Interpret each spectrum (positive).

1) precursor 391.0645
91.0553 3
119.0494 5 <C8H7O+>
124.0408 2
147.0442 55 <C9H7O2+>
148.0474 7
149.0235 80 <C8H5O3+>
150.0269 8
155.0334 3
163.0412 2
165.0181 2
166.0501 19
167.0340 9 <C8H7O4+>
167.0546 2
169.0263 16 <C9H6NaO2+>
170.0315 2
194.0450 18
195.0515 3
199.0242 1
212.0555 5
213.0032 1
231.0145 3
244.9919 3
245.0269 100 <C7H10NaO8+ (C9H6O2 lost)>
246.0303 10
247.0353 1
360.2080 1
391.0644 5 <C16H16NaO10+ precursor>
Annotation: Likely COC(=O)C(O)(CC(=O)O)C(OC(=O)C=Cc1ccc(O)cc1)C(=O)O or a close isomer (C16H16O10, [M+Na]+). Retention 2.3 min.
Chance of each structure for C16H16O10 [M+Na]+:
COC(=O)C(O)(CC(=O)O)C(OC(=O)C=Cc1ccc(O)cc1)C(=O)O 28%
something else 72%

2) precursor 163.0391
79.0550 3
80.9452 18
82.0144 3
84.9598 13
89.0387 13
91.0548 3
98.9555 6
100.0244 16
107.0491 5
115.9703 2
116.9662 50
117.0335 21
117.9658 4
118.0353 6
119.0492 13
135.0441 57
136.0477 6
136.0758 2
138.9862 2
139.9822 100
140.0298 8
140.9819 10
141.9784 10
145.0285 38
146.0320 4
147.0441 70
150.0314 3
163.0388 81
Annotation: Ion formula probably C9H7O3+. Retention 2.3 min.

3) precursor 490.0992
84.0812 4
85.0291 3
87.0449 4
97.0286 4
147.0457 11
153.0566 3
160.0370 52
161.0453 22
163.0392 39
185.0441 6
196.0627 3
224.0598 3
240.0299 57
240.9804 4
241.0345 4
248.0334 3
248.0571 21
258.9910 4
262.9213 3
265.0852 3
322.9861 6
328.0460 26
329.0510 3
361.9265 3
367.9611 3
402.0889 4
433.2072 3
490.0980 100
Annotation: Losses from the precursor: C6H10O5 to 328.0460. Small ions: 87.0449 C4H7O2+, 85.0291 C4H5O2+, 84.0812 C5H10N+. No confident formula. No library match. Retention 2.3 min.

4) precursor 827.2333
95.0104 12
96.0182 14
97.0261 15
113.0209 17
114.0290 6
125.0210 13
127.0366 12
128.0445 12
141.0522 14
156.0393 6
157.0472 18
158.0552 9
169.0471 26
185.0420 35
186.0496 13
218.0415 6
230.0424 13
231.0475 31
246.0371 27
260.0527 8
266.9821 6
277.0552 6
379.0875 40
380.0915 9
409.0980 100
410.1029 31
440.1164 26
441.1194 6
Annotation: Small ions: 96.0182 C3H2N3O+. No confident formula. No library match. Retention 2.4 min.

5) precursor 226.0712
84.9599 2
95.0492 11 <C6H7O+ (C4H5NO4 lost)>
110.0601 12 <C6H8NO+ (C4H4O4 lost)>
122.0601 8 <C7H8NO+ (C3H4O4 lost)>
123.0441 10 <C7H7O2+ (C3H5NO3 lost)>
138.0550 8 <C7H8NO2+ (C3H4O3 lost)>
141.0547 2
151.0265 5
162.0074 2
165.0425 1
166.0500 100 <C8H8NO3+ (C2H4O2 lost)>
167.0534 11
195.0555 1
Annotation: Tentatively HDMBOA, COc1ccc2c(c1)OC(O)C(=O)N2OC (C10H11NO5, [M+H]+). Retention 2.4 min.
Chance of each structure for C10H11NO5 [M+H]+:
HDMBOA, COc1ccc2c(c1)OC(O)C(=O)N2OC 66%
4-hydroxy-2,7-dimethoxy-1,4-benzoxazin-3-one, COc1ccc2c(c1)OC(OC)C(=O)N2O 4%
COC(=O)C(=O)Nc1cc(OC)ccc1O (in silico) 3%
something else 27%

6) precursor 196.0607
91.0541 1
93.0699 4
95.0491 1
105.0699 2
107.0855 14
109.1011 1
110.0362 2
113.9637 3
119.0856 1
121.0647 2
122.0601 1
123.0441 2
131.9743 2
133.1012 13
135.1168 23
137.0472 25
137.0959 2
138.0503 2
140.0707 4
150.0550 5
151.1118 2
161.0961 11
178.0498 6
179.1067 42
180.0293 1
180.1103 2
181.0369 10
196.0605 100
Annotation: Ion C9H10NO4+, likely [M+H]+ of C9H9NO4; structure open. Retention 2.5 min.

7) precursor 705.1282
141.0949 6
190.9933 5
199.0236 10 <C8H7O6+>
302.2746 6
353.0630 100 <C17H14NaO7+>
354.0721 29
375.4473 7
386.7269 6
529.1033 29
530.1072 11
596.3288 6
Annotation: Ion C29H30NaO19+, likely [M+Na]+ of C29H30O19; structure open. Retention 2.5 min.
Chance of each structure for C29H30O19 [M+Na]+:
O=C(O)C1OC(OC(=O)C2OC(Oc3cc(O)c4c(=O)cc(-c5cc(O)c(O)c(CCO)c5)oc4c3)C(O)C(O)C2O)C(O)C(O)C1O 22%
something else 78%

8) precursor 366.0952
84.0813 3 <C5H10N+>
90.9775 5
117.9218 2
121.0663 4
130.0512 2
136.0634 2
145.0298 4
147.0463 11
163.0406 3
165.0556 7 <C9H9O3+>
173.1308 4
177.0551 20 <C10H9O3+ (C8H8NNaO3 lost)>
184.0752 4 <C12H10NO+ (C6H7NaO5 lost)>
185.0233 3
204.0633 43 <C9H11NNaO3+ (C9H6O3 lost)>
366.0948 100 <C18H17NNaO6+ precursor>
Annotation: Ion formula probably C18H17NNaO6+. A better scan would help confirm this. Retention 2.5 min.

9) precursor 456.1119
84.9596 2
85.0288 4 <C4H5O2+>
97.0274 1
98.9752 1
127.0375 2
157.0471 1
169.0474 2
185.0423 25 <C6H10NaO5+>
186.0472 3
206.0426 100 <C8H9NNaO4+>
207.0462 11
208.0460 2
268.0132 1
276.0482 3
368.0953 25
369.0995 5
371.1387 3
456.1113 50 <C17H23NNaO12+ precursor>
Annotation: Ion formula probably C17H23NNaO12+. Another ion of the same compound would help confirm this. Retention 2.5 min.

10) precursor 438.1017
110.0611 8 <C6H8NO+>
121.0656 5 <C8H9O+>
138.0567 16
139.0647 4
141.0534 6
155.0331 6 <C7H7O4+>
169.0473 100 <C6H10NaO4+>
170.0519 6
184.0762 28 <C12H10NO+>
185.0432 12 <C6H10NaO5+>
193.1244 5
194.0473 7
197.0435 6
213.0392 10 <C9H9O6+>
216.0292 8 <C11H6NO4+>
248.2958 5
407.0814 62 <C16H18NNaO10+•>
408.0921 16 <C16H19NNaO10+ (CH2O lost)>
428.6594 5
Annotation: Ion C17H21NNaO11+, likely [M+Na]+ of C17H21NO11; structure open. Another ion of the same compound would help confirm this. Retention 2.8 min.

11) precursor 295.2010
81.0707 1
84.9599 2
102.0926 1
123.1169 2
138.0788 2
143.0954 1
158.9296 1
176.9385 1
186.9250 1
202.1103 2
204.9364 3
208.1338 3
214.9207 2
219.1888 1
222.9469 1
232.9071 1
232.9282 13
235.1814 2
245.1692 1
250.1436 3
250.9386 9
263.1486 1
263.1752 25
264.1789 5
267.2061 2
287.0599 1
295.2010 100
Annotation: Losses from the precursor: CH4O to 263.1752, C2H7N to 250.1436. Small ions: 123.1169 C9H15+. No confident formula. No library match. Retention 2.9 min.

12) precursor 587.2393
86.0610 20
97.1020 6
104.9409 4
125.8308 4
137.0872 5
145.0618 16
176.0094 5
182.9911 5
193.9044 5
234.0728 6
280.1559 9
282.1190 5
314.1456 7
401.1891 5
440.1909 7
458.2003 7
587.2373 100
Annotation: Small ions: 97.1020 C7H13+, 86.0610 C4H8NO+. No confident formula. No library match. Retention 2.9 min.

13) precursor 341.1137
79.0548 5 <C6H7+>
80.9487 5
81.0705 7 <C6H9+>
84.0816 5 <C5H10N+>
95.0862 9 <C7H11+>
103.0553 25 <C8H7+>
104.1077 9
105.0705 5 <C8H9+>
107.0501 20 <C7H7O+>
110.0608 5 <C6H8NO+>
120.0821 18
121.0661 6
125.0720 6 <C6H9N2O+>
130.0668 28
131.0506 28
149.0614 5
161.0981 5
165.0677 5
166.0500 38 <C8H8NO3+ (C10H9NO2 lost)>
193.0629 8
202.1100 5
267.1142 8 <C16H15N2O2+ (C2H2O3 lost)>
269.1283 35 <C16H17N2O2+ (C2O3 lost)>
295.1066 72 <C17H15N2O3+ (CH2O2 lost)>
296.1156 18 <C17H16N2O3+•>
313.1182 67 <C17H17N2O4+ (CO lost)>
314.1268 23
341.1133 100 <C18H17N2O5+ precursor>
Annotation: Ion formula probably C18H17N2O5+. Retention 2.9 min.

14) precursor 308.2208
79.0552 3 <C6H7+>
81.0700 14 <C6H9+>
83.0862 2 <C6H11+>
84.9604 3
93.0706 5 <C7H9+>
95.0862 6 <C7H11+>
98.9758 2
99.0811 6 <C6H11O+>
105.0711 6
107.0861 3 <C8H11+>
109.1022 2 <C8H13+ (C10H17NO3 lost)>
121.0656 3 <C8H9O+ (C10H21NO2 lost)>
123.0815 2 <C8H11O+ (C10H19NO2 lost)>
123.1169 12 <C9H15+ (C9H15NO3 lost)>
133.1026 3
135.0811 2 <C9H11O+ (C9H19NO2 lost)>
141.1291 6
147.0455 4
151.1130 6
163.0393 13 <C9H7O3+ (C9H23N lost)>
178.0519 2
187.1356 2 <C13H17N+•>
240.1995 2
264.1988 2
287.0603 9
291.1993 3
292.2315 3
308.2210 100 <C18H30NO3+ precursor>
Annotation: Ion formula probably C18H30NO3+. Retention 2.9 min.

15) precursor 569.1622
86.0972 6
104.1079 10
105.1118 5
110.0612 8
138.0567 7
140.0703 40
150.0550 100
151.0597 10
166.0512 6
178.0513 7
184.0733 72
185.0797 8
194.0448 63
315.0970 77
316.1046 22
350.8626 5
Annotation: Small ions: 110.0612 C6H8NO+, 104.1079 C5H14NO+, 86.0972 C5H12N+. No confident formula. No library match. Retention 3.0 min.

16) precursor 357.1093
90.9775 4
105.0707 1
110.0610 1
120.0815 1
121.0661 3
135.0452 1
136.0775 3
137.0601 1
138.0568 4
145.0285 5 <C9H5O2+>
146.0601 14 <C9H8NO+>
147.0652 1
163.0391 43 <C9H7O3+ (C9H10N2O3 lost)>
164.0446 2
166.0500 100 <C8H8NO3+ (C10H9NO3 lost)>
167.0535 10
177.0549 7 <C10H9O3+ (C8H8N2O3 lost)>
178.0516 1
179.0730 3
196.0995 4
220.9382 4
314.1431 3
340.2541 1
Annotation: Ion formula probably C18H17N2O6+. A better scan would help confirm this. Retention 3.0 min.

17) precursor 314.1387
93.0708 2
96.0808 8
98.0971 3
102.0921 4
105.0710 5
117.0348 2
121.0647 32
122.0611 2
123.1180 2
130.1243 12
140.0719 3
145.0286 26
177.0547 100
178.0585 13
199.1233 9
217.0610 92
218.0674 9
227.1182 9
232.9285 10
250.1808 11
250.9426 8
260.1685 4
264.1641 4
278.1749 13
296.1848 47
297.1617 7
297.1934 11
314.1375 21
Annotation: Composition C18H20NO4+; not identified further. Much of the strong signal is not assigned to this ion. Retention 3.0 min.

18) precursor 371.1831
81.0342 6 <C5H5O+>
81.0704 6 <C6H9+>
83.0864 20 <C6H11+>
90.9775 5
93.0707 5 <C7H9+>
95.0861 7 <C7H11+>
97.1017 7 <C7H13+>
107.0865 8 <C8H11+>
109.1017 6 <C8H13+>
111.0816 6 <C7H11O+>
113.0006 10
121.0659 6 <C8H9O+>
121.1022 8 <C9H13+>
124.0884 19
133.0615 11 <C7H10NaO+>
137.0605 7 <C8H9O2+>
147.0441 97 <C9H7O2+>
148.0489 7
149.1344 20
167.0723 5
167.1446 8
169.0279 16
179.1073 5 <C11H15O2+ (C9H13NaO3 lost)>
247.2935 5
259.1903 100
260.1988 23
286.1461 7
339.1972 7
Annotation: Ion formula probably C20H28NaO5+. The call may need more than this one scan. Retention 3.0 min.
Chance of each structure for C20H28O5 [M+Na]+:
CC(=CC1CC(C)=CC(=O)O1)CCCC(C)(O)C1=CC(=O)C(C)(C)O1 24%
something else 76%

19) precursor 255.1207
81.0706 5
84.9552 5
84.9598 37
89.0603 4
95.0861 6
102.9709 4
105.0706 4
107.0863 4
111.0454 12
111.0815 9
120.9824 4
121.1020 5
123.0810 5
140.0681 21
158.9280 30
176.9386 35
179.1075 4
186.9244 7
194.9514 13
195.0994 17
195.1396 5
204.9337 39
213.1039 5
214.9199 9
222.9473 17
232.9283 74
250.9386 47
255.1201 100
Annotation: Composition C11H20NaO5+; not identified further. Another ion of the same compound would help confirm this. Much of the strong signal is not assigned to this ion. Retention 3.0 min.

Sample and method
Sample origin: Zea mays
Acquired on: Q-Exactive
Preparation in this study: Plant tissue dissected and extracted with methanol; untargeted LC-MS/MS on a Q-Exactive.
Material: corn plant tissue
Extract: methanol
Treatment: untreated control
Dataset: Corn-Bacillus Interaction V
Tags: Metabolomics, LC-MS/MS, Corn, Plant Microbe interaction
